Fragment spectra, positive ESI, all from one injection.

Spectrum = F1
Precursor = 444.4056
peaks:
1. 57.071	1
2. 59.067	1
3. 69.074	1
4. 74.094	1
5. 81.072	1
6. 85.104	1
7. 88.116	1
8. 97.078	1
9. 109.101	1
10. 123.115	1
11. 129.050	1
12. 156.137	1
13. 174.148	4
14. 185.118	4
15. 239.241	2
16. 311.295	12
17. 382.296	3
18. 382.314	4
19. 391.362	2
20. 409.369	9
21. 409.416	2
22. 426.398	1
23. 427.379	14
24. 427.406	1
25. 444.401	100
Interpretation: Mass differences fit NH3 to 427.379, H2O + NH3 to 409.369. Tentative formulas, best first: C26H54NO4+ 0.95. If C26H54NO4+: assigned ions: 427.379 C26H51O4+, 409.369 C26H49O3+, 311.295 C20H39O2+, 185.118 C10H17O3+, 174.148 C9H20NO2+, 156.137 C9H18NO+, 109.101 C8H13+. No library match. Eluted at 4.4 min.

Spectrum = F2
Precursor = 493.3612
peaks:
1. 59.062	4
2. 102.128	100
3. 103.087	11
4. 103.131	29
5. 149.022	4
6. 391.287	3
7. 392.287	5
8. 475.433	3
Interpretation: Low-mass fragments fit 103.087 C4H11N2O+, 102.128 C6H16N+. No formula scored well. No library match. Eluted at 3.9 min.

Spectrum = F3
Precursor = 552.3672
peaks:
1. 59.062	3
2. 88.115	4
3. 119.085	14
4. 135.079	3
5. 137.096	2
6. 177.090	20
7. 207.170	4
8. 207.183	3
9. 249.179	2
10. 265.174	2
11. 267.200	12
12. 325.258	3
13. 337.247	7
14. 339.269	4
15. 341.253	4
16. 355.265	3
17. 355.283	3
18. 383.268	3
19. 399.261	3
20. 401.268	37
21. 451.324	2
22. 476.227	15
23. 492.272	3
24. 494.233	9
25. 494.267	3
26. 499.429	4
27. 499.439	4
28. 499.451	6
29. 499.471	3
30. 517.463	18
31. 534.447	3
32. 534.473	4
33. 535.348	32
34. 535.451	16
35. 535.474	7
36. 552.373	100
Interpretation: Low-mass fragments fit 137.096 C9H13O+, 119.085 C9H11+. No formula scored well. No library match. Eluted at 4.0 min.

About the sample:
Species: Homo sapiens
Neuropathy: present
Material: plasma
Clinical group: diabetic
Method: reversed-phase LC-MS positive mode QTOF
Data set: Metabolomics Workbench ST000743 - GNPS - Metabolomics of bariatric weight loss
